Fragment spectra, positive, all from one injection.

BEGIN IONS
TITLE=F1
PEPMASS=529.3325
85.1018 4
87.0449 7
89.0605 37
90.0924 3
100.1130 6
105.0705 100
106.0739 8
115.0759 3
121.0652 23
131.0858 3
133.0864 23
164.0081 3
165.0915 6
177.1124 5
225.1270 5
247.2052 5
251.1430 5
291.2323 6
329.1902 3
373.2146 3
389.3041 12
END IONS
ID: Low-mass fragments fit 105.0705 C8H9+, 100.1130 C6H14N+, 89.0605 C4H9O2+, 87.0449 C4H7O2+. Observed at 15.5 min.

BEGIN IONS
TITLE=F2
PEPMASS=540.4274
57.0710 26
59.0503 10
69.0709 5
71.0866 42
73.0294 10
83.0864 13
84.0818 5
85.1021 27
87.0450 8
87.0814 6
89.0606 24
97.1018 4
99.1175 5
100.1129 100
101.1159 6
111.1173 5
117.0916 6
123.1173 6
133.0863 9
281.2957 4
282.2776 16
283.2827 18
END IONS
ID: Best ion formula, uncertain: C31H58NO6+. The call may need more than this one scan. Observed at 15.5 min.
Fragment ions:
123.1173 C9H15+
117.0916 C6H13O2+
111.1173 C8H15+
100.1129 C6H14N+
99.1175 C7H15+
97.1018 C7H13+
87.0814 C5H11O+
87.0450 C4H7O2+
85.1021 C6H13+
84.0818 C5H10N+
83.0864 C6H11+
73.0294 C3H5O2+
71.0866 C5H11+
69.0709 C5H9+
59.0503 C3H7O+
57.0710 C4H9+

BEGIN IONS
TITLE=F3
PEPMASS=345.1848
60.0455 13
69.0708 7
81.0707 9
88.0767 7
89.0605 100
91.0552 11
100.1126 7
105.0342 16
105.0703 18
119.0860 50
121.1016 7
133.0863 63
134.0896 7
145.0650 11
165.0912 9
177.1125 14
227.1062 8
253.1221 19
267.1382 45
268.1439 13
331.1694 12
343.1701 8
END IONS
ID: Best ion formula, uncertain: C24H25O2+. This ion alone may not settle the call. Observed at 15.5 min.
Fragment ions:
331.1694 C23H23O2+ (CH2 lost)
267.1382 C18H19O2+ (C6H6 lost)
253.1221 C17H17O2+ (C7H8 lost)
227.1062 C15H15O2+
165.0912 C10H13O2+
145.0650 C10H9O+
121.1016 C9H13+
119.0860 C9H11+
105.0703 C8H9+
105.0342 C7H5O+
91.0552 C7H7+
81.0707 C6H9+
69.0708 C5H9+

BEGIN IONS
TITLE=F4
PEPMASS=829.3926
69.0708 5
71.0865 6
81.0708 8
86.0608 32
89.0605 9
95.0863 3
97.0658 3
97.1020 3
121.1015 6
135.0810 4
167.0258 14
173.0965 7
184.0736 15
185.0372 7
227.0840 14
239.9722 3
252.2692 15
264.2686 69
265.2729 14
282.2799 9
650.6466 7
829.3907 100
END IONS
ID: Low-mass fragments fit 121.1015 C9H13+, 89.0605 C4H9O2+, 86.0608 C4H8NO+, 81.0708 C6H9+, 71.0865 C5H11+, 69.0708 C5H9+. Observed at 15.4 min.

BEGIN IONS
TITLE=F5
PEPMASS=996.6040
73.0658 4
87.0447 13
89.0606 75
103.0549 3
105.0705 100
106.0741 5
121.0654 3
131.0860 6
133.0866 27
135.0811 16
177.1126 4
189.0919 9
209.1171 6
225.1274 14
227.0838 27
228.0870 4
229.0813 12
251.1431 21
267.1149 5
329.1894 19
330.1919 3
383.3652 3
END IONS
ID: Low-mass fragments fit 135.0811 C9H11O+, 133.0866 C6H13O3+, 131.0860 C10H11+, 105.0705 C8H9+, 89.0606 C4H9O2+, 87.0447 C4H7O2+. Observed at 15.6 min.

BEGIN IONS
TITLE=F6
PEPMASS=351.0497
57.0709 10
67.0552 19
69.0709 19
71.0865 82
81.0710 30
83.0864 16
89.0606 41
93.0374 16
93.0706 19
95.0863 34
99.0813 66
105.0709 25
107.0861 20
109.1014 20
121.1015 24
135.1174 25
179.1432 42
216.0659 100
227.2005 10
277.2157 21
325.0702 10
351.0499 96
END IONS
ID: Low-mass fragments fit 135.1174 C10H15+, 121.1015 C9H13+, 109.1014 C8H13+, 107.0861 C8H11+, 105.0709 C8H9+, 99.0813 C6H11O+, 95.0863 C7H11+, 93.0706 C7H9+, 89.0606 C4H9O2+, 83.0864 C6H11+, 81.0710 C6H9+, 71.0865 C5H11+, 69.0709 C5H9+, 67.0552 C5H7+, 57.0709 C4H9+. Observed at 15.5 min.

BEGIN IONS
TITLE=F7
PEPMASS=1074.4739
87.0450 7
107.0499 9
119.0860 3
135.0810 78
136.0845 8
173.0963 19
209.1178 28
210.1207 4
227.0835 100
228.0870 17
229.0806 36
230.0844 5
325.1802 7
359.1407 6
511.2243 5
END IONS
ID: Low-mass fragments fit 107.0499 C7H7O+, 87.0450 C4H7O2+. Observed at 15.6 min.

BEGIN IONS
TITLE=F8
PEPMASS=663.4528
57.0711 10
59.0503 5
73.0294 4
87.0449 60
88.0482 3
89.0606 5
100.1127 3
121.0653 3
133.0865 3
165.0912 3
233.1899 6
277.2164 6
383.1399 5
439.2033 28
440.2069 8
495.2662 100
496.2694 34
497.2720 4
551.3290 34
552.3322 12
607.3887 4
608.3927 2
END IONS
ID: Likely Tris(2,4-di-tert-butylphenyl)phosphate, CC(C)(C)c1ccc(OP(=O)(Oc2ccc(C(C)(C)C)cc2C(C)(C)C)Oc2ccc(C(C)(C)C)cc2C(C)(C)C)c(C(C)(C)C)c1 (C42H63O4P, [M+H]+). Observed at 15.4 min.
Fragment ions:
551.3290 C34H48O4P+
495.2662 C30H40O4P+
439.2033 C26H32O4P+
383.1399 C22H24O4P+
233.1899 C16H25O+
59.0503 C3H7O+
Chance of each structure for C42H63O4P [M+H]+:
Tris(2,4-di-tert-butylphenyl)phosphate, CC(C)(C)c1ccc(OP(=O)(Oc2ccc(C(C)(C)C)cc2C(C)(C)C)Oc2ccc(C(C)(C)C)cc2C(C)(C)C)c(C(C)(C)C)c1 0.80
not listed 0.20

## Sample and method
Sample origin: Fusarium fujikuroi
Mass spectrometer: Q Exactive
Medium: low-nitrogen ICI medium (6 mM NH4NO3)
Treatment: unconditioned medium control
Material: culture extract
Study: Fusarium
Tags: Co-Culture 10% ICI 100% ICI
Accession: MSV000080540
